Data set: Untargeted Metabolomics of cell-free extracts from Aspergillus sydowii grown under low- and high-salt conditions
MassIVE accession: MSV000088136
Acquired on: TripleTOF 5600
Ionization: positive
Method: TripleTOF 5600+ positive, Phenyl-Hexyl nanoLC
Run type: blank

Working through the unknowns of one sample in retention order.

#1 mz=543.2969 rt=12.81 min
strong (>30%): 89.0619 131.0748 133.0865 [C6H13O3+] 155.0731
medium (5-30%): 87.0427 [C4H7O2+] 99.0458 [C5H7O2+] 129.0568 177.1077 195.1165 [C15H15+] 199.0960 [C10H15O4+] 239.1476 [C10H23O6+] 243.1151 [C19H15+] 261.1413 263.1458 [C19H19O+] 287.1377 287.1566 287.1676 [C18H23O3+] 305.1518 331.1593 [C12H27O10+] 367.1978 [C16H31O9+] 499.3054
weak (<5%): 111.0440 [C6H7O2+]
What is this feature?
Best ion formula, uncertain: C24H47O13+. This scan alone may not settle the call.

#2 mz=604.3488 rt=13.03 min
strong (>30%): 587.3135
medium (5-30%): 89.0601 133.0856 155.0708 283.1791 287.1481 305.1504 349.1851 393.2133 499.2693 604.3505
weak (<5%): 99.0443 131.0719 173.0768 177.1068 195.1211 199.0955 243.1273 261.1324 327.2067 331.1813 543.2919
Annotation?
By mass alone: 89.0601 C4H9O2+. Formula candidates: C33H50NO9+ (score 0.30, explains 93%). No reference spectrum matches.

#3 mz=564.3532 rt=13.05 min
strong (>30%): 133.0863 [C6H13O3+ (piece *CCOCCOCCO)] 177.1130 [C8H17O4+ (piece *CCOCCOCCOCCO)] 547.3231
medium (5-30%): 89.0611 [C4H9O2+ (piece *CCOCCO)] 175.0980 [C8H15O4+] 221.1376 [C10H21O5+ (piece *CCOCCOCCOCCOCCO)] 265.1653 [C12H25O6+ (piece *CCOCCOCCOCCOCCOCCO)] 309.1917 [C14H29O7+ (piece *CCOCCOCCOCCOCCOCCOCCO)] 371.2270 [C16H35O9+ (piece *OCCOCCOCCOCCOCCOCCOCCOCCO)] 415.2451 503.2980
weak (<5%): 87.0446 117.0946 131.0683 219.1145 265.1509 327.2218 397.2393 459.2749
What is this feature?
[M+NH4]+ of C24H50O13, probably dodecaethylene glycol, OCCOCCOCCOCCOCCOCCOCCOCCOCCOCCOCCOCCO. Class: Organooxygen compounds.
Chance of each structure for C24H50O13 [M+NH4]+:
- dodecaethylene glycol, OCCOCCOCCOCCOCCOCCOCCOCCOCCOCCOCCOCCO (0.80)
- not listed (0.20)

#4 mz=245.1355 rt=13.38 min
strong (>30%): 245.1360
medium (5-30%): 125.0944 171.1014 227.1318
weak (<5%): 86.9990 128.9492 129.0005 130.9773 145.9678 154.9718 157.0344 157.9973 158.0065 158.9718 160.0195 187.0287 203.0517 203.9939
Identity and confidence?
Best ion formula, uncertain: C12H21O5+. This scan alone may not settle the call.

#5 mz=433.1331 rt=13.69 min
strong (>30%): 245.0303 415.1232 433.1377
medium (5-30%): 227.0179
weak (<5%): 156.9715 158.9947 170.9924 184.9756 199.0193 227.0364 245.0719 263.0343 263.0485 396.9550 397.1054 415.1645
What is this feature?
Neutral losses: H2O to 415.1232. Formula candidates: C20H22FN4O4S+ (score 0.25, explains 90%). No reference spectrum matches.

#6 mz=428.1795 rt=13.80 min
strong (>30%): 235.1068 [C12H15N2O3+]
medium (5-30%): 120.0806 [C8H10N+] 166.0863 [C9H12NO2+] 263.1025 [C13H15N2O4+]
weak (<5%): 130.0677 189.1008 217.0952 218.0836 [C12H12NO3+] 245.0946 313.1528 364.1606 410.1697 428.1855 [C22H26N3O6+ precursor]
What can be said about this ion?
Best ion formula, uncertain: C22H26N3O6+. This scan alone may not settle the call.
Chance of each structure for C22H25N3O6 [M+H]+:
- Asp-Phe-Phe, NC(CC(=O)O)C(=O)NC(Cc1ccccc1)C(=O)NC(Cc1ccccc1)C(=O)O (0.39)
- not listed (0.61)

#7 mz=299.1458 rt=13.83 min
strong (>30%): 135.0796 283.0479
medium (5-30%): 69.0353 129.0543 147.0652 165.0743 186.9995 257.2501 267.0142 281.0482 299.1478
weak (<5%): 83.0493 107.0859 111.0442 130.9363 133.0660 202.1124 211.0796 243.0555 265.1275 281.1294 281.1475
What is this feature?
Best ion formula, uncertain: C15H23O6+. This scan alone may not settle the call. Much of the strong signal is not assigned to this ion.

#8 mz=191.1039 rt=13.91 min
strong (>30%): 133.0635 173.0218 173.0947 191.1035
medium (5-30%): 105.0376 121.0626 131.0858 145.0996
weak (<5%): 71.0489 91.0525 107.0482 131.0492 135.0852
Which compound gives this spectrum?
Neutral losses: H2O to 173.0947, CH2O2 to 145.0996. Formula: undetermined. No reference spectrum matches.

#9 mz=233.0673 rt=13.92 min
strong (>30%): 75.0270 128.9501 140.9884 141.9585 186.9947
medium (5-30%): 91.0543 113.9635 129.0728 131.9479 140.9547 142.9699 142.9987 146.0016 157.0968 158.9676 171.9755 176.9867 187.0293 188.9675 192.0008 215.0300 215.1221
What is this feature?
Likely metal adduct ion.

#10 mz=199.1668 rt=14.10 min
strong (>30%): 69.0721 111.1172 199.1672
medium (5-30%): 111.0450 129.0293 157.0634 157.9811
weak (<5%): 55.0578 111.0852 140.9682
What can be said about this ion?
Best ion formula, uncertain: C12H23O2+. This scan alone may not settle the call.

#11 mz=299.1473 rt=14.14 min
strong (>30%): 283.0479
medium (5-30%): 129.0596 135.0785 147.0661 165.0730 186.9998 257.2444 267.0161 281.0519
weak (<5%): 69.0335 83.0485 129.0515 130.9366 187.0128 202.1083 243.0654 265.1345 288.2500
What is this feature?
Best ion formula, uncertain: C15H23O6+. This scan alone may not settle the call. Much of the strong signal is not assigned to this ion.

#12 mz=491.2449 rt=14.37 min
strong (>30%): 376.1857 [C19H26N3O5+]
medium (5-30%): 86.0968 [C5H12N+] 229.1544 [C11H21N2O3+] 235.1063 263.1039 [C13H15N2O4+]
weak (<5%): 175.0885 217.0984 491.2439
Annotation?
Likely formula C24H34N4O7 ([M+H]+, ion C24H35N4O7+).
Chance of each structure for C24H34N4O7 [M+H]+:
- CC(C)CC(NC(=O)C(Cc1ccccc1)NC(=O)C(N)CC(=O)O)C(=O)N1CCCC1C(=O)O (in silico) (0.07)
- CCC(C)C(NC(=O)C(Cc1ccccc1)NC(=O)C(N)CC(=O)O)C(=O)N1CCCC1C(=O)O (in silico) (0.06)
- not listed (0.87)

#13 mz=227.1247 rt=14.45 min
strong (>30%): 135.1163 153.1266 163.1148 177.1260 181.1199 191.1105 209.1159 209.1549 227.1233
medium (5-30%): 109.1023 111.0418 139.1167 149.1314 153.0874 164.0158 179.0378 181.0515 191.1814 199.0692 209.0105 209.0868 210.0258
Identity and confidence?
Best ion formula, uncertain: C12H19O4+. Another ion of the same compound would help confirm this.

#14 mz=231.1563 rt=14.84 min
strong (>30%): 139.1110 [C9H15O+] 213.1483 [C12H21O3+]
medium (5-30%): 84.9638 121.0993 129.0555 [C6H9O3+] 143.1373 143.9600 149.0929 167.1037 171.1026 [C9H15O3+] 173.0109 184.9811 184.9926 185.0876 185.1190 [C10H17O3+] 185.1556 [C11H21O2+] 231.1592 [C12H23O4+ precursor]
weak (<5%): 111.0500 143.1037 144.0052 171.0952 189.9783
Best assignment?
Best ion formula, uncertain: C12H23O4+. Another ion of the same compound would help confirm this.

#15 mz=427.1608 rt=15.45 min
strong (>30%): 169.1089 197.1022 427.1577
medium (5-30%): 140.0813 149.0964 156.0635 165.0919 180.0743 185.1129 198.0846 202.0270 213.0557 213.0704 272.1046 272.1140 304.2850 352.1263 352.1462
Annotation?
Formula candidates: C21H23N4O6+ (score 0.16, explains 90%). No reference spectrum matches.

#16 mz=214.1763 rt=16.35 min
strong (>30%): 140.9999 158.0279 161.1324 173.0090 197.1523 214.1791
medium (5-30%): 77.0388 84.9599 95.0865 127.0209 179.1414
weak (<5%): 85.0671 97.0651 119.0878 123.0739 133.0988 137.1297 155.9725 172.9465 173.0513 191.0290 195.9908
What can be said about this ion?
Neutral losses: NH3 to 197.1523, H2O + NH3 to 179.1414. Formula: undetermined. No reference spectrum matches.

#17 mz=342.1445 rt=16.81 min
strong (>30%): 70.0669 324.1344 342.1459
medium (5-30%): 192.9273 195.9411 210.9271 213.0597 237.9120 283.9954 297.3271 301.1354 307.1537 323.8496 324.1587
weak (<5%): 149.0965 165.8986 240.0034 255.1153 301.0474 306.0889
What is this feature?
Neutral losses: H2O to 324.1344. Formula candidates: C18H20N3O4+ (score 0.57, explains 38%). The first would be C18H19N3O4 as [M+H]+. If C18H20N3O4+: peaks explained: 324.1344 C18H18N3O3+, 70.0669 C4H8N+. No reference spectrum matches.

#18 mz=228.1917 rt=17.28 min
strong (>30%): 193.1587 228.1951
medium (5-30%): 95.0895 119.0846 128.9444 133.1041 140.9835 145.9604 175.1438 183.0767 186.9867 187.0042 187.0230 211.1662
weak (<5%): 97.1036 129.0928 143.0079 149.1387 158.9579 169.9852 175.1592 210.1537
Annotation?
Neutral losses: NH3 to 211.1662. By mass alone: 149.1387 C5H17N4O+. Formula: undetermined. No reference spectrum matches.

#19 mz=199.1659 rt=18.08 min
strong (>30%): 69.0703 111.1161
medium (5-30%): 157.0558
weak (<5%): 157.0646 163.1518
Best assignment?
Formula: undetermined. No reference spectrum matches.

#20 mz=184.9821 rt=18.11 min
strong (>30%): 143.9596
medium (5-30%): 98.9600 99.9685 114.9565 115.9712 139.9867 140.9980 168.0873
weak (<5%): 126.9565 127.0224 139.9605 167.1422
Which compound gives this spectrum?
Likely inorganic or metal-containing ion.

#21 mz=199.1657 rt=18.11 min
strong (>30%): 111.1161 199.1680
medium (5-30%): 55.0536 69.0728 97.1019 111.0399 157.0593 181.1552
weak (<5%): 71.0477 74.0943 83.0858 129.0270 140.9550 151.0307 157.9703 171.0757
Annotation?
Neutral losses: H2O to 181.1552. Formula: undetermined. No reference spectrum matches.

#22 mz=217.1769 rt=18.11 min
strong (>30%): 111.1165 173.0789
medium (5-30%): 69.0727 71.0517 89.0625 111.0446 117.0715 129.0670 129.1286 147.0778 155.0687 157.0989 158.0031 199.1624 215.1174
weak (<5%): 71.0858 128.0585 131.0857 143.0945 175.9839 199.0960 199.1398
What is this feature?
Likely formula C12H24O3 ([M+H]+, ion C12H25O3+).
